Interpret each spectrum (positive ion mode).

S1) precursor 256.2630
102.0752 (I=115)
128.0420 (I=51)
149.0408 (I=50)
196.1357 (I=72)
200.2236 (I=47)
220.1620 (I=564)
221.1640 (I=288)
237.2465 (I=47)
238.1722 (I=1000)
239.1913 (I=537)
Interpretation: Best ion formula, uncertain: C16H34NO+. This scan alone may not settle the call. Much of the strong signal is not assigned to this ion. tR 1897 s.

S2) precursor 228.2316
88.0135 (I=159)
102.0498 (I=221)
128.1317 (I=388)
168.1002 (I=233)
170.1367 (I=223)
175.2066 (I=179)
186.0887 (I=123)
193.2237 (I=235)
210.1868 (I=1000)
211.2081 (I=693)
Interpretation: Best ion formula, uncertain: C14H30NO+. Much of the strong signal is not assigned to this ion. tR 1873 s.

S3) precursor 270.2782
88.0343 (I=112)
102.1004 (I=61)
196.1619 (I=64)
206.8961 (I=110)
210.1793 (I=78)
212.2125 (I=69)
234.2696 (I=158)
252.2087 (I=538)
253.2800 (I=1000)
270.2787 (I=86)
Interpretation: Best ion formula, uncertain: C17H36NO+. This scan alone may not settle the call. Much of the strong signal is not assigned to this ion. tR 1837 s.

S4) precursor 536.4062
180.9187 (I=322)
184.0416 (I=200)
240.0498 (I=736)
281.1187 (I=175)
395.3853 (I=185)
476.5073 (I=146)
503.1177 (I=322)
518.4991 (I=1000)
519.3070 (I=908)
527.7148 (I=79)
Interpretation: Best ion formula, uncertain: C28H59NO6P+. tR 1877 s.

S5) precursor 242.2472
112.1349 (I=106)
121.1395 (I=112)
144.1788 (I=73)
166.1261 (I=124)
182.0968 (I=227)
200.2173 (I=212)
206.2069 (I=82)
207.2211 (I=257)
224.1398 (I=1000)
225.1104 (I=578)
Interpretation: Best ion formula, uncertain: C15H32NO+. This scan alone may not settle the call. Much of the strong signal is not assigned to this ion. tR 1858 s.

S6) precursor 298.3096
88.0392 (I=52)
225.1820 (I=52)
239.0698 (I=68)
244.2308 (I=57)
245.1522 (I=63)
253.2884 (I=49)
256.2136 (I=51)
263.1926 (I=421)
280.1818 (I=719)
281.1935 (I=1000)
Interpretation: Best ion formula, uncertain: C19H40NO+. tR 1824 s.

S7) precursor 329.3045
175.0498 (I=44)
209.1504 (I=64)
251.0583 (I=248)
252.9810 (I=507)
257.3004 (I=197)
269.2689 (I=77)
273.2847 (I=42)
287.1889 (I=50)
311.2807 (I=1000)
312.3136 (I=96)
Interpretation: Ion formula C20H41O3+; adduct and structure open. This scan alone may not settle the call. Much of the strong signal is not assigned to this ion. tR 1915 s.

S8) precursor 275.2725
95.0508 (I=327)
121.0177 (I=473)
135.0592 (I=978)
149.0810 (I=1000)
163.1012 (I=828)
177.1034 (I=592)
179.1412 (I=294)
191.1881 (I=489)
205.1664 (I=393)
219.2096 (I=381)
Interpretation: Ion formula C20H35+; adduct and structure open. This scan alone may not settle the call. Much of the strong signal is not assigned to this ion. tR 1806 s.

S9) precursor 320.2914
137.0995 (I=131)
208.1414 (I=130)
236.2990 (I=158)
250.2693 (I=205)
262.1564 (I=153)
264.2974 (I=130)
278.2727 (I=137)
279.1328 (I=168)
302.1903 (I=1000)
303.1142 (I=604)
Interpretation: Best ion formula, uncertain: C19H39NNaO+. Another ion of the same compound would help confirm this. Much of the strong signal is not assigned to this ion. tR 1860 s.

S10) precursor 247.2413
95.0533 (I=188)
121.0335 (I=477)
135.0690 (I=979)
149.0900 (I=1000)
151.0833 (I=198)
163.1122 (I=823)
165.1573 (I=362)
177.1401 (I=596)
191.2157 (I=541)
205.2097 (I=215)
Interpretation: Ion formula C18H31+; adduct and structure open. This scan alone may not settle the call. Much of the strong signal is not assigned to this ion. tR 1861 s.

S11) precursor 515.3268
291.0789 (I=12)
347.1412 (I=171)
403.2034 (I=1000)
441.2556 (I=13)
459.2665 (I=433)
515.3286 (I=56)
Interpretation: Ion C31H48O4P+, likely [M+H]+ of C31H47O4P; structure open. tR 1889 s.
Assigned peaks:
  347.1412 C19H24O4P+
  403.2034 C23H32O4P+
  459.2665 C27H40O4P+ (loss of C4H8)
  515.3286 precursor

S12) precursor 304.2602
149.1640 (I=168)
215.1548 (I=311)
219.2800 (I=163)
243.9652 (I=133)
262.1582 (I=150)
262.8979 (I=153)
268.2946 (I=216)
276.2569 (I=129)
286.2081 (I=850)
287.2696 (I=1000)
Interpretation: Best ion formula, uncertain: C18H35NNaO+. Another ion of the same compound would help confirm this. Much of the strong signal is not assigned to this ion. tR 1908 s.

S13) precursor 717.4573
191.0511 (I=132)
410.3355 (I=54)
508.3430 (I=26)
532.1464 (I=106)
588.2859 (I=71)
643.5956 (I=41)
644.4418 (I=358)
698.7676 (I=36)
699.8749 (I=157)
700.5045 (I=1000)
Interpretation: Best ion formula, uncertain: C42H61N4O6+. This scan alone may not settle the call. Much of the strong signal is not assigned to this ion. tR 1812 s.

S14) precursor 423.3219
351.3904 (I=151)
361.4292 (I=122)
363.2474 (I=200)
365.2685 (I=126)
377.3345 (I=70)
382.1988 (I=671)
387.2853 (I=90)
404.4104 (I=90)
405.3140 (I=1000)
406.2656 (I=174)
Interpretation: Best ion formula, uncertain: C27H44NaO2+. Another ion of the same compound would help confirm this. tR 1874 s.

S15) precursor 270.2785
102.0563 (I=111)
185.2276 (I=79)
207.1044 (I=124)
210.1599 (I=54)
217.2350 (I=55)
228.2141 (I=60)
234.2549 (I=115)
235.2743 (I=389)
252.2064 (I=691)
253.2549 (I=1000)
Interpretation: Best ion formula, uncertain: C17H36NO+. Much of the strong signal is not assigned to this ion. tR 1899 s.

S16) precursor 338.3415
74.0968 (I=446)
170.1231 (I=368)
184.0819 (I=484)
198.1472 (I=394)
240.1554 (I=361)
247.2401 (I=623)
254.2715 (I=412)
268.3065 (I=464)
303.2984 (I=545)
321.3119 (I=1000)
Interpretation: Best ion formula, uncertain: C22H44NO+. This scan alone may not settle the call. Much of the strong signal is not assigned to this ion. tR 1902 s.

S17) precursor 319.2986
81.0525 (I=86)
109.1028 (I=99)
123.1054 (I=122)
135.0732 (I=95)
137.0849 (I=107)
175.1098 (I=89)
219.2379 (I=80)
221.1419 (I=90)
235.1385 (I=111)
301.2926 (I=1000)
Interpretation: Ion formula C22H39O+; adduct and structure open. This scan alone may not settle the call. tR 1918 s.

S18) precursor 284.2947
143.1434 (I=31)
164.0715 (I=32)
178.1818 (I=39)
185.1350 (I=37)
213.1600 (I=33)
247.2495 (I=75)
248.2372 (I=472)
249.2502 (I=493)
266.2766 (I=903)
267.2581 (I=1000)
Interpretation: Best ion formula, uncertain: C18H38NO+. This scan alone may not settle the call. Much of the strong signal is not assigned to this ion. tR 1882 s.

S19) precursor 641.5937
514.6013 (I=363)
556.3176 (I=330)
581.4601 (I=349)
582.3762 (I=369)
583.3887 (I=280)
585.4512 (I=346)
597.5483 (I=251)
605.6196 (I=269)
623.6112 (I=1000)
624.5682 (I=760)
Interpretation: Best ion formula, uncertain: C40H78N2NaO2+. Another ion of the same compound would help confirm this. Much of the strong signal is not assigned to this ion. tR 1804 s.

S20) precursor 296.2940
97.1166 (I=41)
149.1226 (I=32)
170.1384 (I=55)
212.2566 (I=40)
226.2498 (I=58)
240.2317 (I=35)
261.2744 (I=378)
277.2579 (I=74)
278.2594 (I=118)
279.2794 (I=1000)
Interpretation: Ion formula C19H38NO+; adduct and structure open. This scan alone may not settle the call. Much of the strong signal is not assigned to this ion. tR 1791 s.

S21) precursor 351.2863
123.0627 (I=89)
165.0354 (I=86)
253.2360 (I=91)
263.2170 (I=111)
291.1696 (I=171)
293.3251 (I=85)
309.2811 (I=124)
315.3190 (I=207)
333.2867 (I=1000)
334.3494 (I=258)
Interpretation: Best ion formula, uncertain: C20H40NaO3+. Another ion of the same compound would help confirm this. Much of the strong signal is not assigned to this ion. tR 1909 s.

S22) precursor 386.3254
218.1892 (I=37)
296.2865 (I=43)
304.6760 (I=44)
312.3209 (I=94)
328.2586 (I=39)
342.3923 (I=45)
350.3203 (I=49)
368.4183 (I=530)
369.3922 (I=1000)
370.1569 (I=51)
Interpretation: Best ion formula, uncertain: C22H44NO4+. Much of the strong signal is not assigned to this ion. tR 1895 s.

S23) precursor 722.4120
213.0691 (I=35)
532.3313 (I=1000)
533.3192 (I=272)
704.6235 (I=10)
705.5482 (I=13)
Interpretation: Tentatively Antioxidant TH-1790, Cc1cc(C(C)(C)C)c(O)c(C)c1Cn1c(=O)n(Cc2c(C)cc(C(C)(C)C)c(O)c2C)c(=O)n(Cc2c(C)cc(C(C)(C)C)c(O)c2C)c1=O (C42H57N3O6, [M+Na]+). This scan alone may not settle the call. tR 1814 s.
Structure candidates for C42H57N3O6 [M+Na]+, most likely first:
  Antioxidant TH-1790, Cc1cc(C(C)(C)C)c(O)c(C)c1Cn1c(=O)n(Cc2c(C)cc(C(C)(C)C)c(O)c2C)c(=O)n(Cc2c(C)cc(C(C)(C)C)c(O)c2C)c1=O, p=0.53
  CCc1cc(Cn2c(=O)n(Cc3cc(CC)c(O)c(C(C)(C)C)c3)c(=O)n(Cc3cc(CC)c(O)c(C(C)(C)C)c3)c2=O)cc(C(C)(C)C)c1O, p=0.03
  CC(C)c1cc(Cn2c(=O)n(Cc3cc(C(C)C)c(O)c(C(C)C)c3)c(=O)n(Cc3cc(C(C)C)c(O)c(C(C)C)c3)c2=O)cc(C(C)C)c1O, p=0.03
  other, p=0.41

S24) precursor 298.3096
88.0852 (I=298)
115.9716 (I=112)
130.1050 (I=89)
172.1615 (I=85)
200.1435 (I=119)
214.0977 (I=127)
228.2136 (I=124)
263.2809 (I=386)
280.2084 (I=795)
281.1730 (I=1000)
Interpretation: Best ion formula, uncertain: C19H40NO+. tR 1888 s.

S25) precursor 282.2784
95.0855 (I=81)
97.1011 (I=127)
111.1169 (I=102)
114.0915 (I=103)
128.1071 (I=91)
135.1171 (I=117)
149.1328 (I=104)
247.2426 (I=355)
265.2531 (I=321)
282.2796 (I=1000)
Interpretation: A weak lead: FA 18:1 amide, C18H35NO, [M+H]+. tR 1839 s.
Assigned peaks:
  95.0855 C7H11+
  97.1011 C7H13+
  111.1169 C8H15+
  114.0915 C6H12NO+
  128.1071 C7H14NO+
  135.1171 C10H15+
  149.1328 C11H17+
  247.2426 C18H31+ (loss of H2O + NH3)
  265.2531 C18H33O+ (loss of NH3)
  282.2796 precursor

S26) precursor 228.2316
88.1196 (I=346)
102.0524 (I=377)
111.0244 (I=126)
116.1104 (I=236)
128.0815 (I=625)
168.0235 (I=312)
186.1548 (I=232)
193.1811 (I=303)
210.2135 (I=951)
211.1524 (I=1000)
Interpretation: Best ion formula, uncertain: C14H30NO+. This scan alone may not settle the call. Much of the strong signal is not assigned to this ion. tR 1809 s.

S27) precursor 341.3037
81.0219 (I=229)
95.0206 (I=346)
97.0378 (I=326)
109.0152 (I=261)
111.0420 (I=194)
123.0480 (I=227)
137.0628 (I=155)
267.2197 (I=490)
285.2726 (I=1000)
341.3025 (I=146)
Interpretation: Best ion formula, uncertain: C21H41O3+. This scan alone may not settle the call. Much of the strong signal is not assigned to this ion. tR 1826 s.

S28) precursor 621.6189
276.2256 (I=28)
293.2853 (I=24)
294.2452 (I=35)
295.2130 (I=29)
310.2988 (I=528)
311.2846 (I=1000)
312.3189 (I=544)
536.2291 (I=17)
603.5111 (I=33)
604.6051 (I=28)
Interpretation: Best ion formula, uncertain: C40H79N2O2+. What was isolated is the M+2 isotope of that ion. tR 1810 s.

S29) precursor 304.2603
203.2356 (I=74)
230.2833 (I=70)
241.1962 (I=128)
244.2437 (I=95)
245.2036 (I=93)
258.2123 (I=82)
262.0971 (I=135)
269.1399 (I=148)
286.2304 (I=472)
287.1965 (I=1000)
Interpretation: Best ion formula, uncertain: C18H35NNaO+. Another ion of the same compound would help confirm this. Much of the strong signal is not assigned to this ion. tR 1846 s.

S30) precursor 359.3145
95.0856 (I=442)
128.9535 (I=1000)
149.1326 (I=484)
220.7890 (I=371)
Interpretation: Best ion formula, uncertain: C21H43O4+. tR 1827 s.

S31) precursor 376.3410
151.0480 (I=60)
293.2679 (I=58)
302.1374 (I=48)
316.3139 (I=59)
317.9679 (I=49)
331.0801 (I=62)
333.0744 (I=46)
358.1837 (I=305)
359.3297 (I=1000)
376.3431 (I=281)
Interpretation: Best ion formula, uncertain: C21H46NO4+. This scan alone may not settle the call. Much of the strong signal is not assigned to this ion. tR 1834 s.

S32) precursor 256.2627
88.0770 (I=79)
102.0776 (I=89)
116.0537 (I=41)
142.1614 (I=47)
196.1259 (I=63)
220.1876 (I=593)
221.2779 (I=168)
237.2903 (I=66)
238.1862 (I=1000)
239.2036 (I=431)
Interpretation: Best ion formula, uncertain: C16H34NO+. Much of the strong signal is not assigned to this ion. tR 1833 s.

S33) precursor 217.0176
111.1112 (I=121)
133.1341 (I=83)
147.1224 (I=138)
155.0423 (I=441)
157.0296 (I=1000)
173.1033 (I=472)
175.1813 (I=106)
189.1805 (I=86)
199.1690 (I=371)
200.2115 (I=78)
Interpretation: No annotation. tR 1914 s.

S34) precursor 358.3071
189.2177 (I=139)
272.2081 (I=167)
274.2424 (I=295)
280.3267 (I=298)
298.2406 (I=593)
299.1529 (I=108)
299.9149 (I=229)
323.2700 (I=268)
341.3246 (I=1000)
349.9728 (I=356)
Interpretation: Ion formula C22H41NNaO+; adduct and structure open. Another ion of the same compound would help confirm this. tR 1906 s.

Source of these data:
Sample origin: Homo sapiens
Mass spectrometer: LTQ Orbitrap Velos
This injection: method: lipidomics, positive mode; treatment: MERS-CoV delta4b mutant infection; time: 3 hours; material: Calu-3 2B4 cells
Title: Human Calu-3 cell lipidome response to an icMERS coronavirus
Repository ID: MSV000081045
